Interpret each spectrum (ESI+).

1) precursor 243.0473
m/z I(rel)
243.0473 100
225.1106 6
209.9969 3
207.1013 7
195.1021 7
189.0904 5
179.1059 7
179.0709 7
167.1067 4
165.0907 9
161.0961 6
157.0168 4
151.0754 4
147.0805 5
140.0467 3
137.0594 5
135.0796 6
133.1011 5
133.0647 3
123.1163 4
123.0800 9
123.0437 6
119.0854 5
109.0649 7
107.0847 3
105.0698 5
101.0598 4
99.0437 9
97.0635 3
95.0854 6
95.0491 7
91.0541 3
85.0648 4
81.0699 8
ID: Tentative composition C8H12NaO7+. Another ion of the same compound would help confirm this. tR 0.8 min.

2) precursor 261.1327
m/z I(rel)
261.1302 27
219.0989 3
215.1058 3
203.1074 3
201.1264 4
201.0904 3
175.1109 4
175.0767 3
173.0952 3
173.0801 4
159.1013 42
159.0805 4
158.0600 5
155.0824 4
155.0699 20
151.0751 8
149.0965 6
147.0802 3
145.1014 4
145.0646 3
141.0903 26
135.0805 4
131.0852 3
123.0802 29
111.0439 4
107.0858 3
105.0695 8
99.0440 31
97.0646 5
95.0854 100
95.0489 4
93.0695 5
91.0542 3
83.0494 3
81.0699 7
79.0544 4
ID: Tentative composition C12H21O6+. tR 2.4 min.

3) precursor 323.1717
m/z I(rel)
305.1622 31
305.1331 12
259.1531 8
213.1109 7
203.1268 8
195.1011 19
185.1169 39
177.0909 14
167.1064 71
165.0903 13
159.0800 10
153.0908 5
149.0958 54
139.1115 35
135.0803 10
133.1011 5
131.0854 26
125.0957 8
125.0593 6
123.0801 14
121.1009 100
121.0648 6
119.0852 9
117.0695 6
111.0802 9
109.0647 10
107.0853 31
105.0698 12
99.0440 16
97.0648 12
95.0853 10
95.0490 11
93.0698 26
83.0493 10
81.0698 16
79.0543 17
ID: Mass differences fit H2O to 305.1622. Small ions: 149.0958 C10H13O+, 139.1115 C9H15O+, 107.0853 C8H11+. Formula candidates: C15H23N4O4+ (91% of fragment height). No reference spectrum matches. tR 2.6 min.

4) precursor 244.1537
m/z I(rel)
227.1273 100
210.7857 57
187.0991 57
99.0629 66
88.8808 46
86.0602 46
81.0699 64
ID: Mass differences fit NH3 to 227.1273. Ion formula C12H22NO4+; adduct and structure open. tR 3.7 min.

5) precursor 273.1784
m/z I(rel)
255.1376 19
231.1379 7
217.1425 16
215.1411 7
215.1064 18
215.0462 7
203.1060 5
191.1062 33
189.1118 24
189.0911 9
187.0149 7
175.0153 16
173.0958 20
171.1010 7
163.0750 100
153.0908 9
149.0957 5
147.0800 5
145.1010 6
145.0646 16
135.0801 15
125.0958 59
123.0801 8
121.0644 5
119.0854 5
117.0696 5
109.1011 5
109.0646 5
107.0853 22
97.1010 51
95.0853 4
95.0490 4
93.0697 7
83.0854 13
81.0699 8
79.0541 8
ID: No formula scored well. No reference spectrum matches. tR 4.1 min.

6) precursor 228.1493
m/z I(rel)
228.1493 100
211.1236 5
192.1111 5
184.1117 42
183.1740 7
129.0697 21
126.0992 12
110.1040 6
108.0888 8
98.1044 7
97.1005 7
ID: Mass differences fit NH3 to 211.1236. Tentative composition C14H18N3+. The call may need more than this one scan. tR 4.2 min.

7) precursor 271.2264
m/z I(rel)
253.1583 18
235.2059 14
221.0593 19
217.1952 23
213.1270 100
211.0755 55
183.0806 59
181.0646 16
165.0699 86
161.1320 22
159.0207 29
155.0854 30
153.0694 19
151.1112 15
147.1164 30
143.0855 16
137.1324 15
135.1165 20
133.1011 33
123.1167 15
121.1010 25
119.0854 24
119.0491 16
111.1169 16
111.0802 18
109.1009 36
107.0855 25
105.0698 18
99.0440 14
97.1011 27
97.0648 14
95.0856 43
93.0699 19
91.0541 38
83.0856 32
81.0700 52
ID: Mass differences fit 2 H2O to 235.2059, 3 H2O to 217.1952. Tentative composition C16H31O3+. The call may need more than this one scan. tR 4.4 min.

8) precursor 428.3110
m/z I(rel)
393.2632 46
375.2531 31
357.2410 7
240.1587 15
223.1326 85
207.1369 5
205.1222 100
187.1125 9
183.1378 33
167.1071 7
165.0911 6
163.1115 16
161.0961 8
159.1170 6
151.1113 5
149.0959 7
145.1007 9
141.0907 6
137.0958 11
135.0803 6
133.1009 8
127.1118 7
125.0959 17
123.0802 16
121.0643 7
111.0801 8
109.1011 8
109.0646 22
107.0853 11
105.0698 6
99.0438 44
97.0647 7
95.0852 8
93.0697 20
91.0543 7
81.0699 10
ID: Small ions: 109.0646 C7H9O+, 99.0438 C5H7O2+, 93.0697 C7H9+. Formula candidates: C22H42N3O5+ (91% of fragment height). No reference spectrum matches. tR 4.9 min.

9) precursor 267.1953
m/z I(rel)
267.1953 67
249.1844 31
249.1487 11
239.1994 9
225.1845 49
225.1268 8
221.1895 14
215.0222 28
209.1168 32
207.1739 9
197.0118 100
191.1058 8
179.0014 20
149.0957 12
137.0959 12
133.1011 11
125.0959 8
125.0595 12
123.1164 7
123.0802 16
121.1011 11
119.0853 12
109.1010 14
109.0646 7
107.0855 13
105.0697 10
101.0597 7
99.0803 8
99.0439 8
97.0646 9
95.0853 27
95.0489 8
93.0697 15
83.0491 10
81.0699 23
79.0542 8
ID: Mass differences fit H2O to 249.1844, C2H2O to 225.1845, CH2O2 to 221.1895. Fragment formulas: 225.1845 C14H25O2+, 209.1168 C12H17O3+. Ion formula C16H27O3+; adduct and structure open. tR 5.4 min.

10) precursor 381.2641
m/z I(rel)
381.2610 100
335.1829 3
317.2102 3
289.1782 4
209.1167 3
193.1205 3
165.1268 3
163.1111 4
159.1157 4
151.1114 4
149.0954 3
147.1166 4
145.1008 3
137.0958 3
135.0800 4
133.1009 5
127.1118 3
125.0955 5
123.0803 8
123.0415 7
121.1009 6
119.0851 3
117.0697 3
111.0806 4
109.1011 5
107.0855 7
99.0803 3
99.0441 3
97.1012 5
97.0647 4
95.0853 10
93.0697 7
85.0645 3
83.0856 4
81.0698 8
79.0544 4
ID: Ion formula C22H37O5+; adduct and structure open. A better scan would help confirm this. tR 5.5 min.

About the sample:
Source given for the study: Homo sapiens
Instrument: Q Exactive
Setting: house
Extract: ethanol
Material: surface swab
Study: Homechem LCMS data
Tags: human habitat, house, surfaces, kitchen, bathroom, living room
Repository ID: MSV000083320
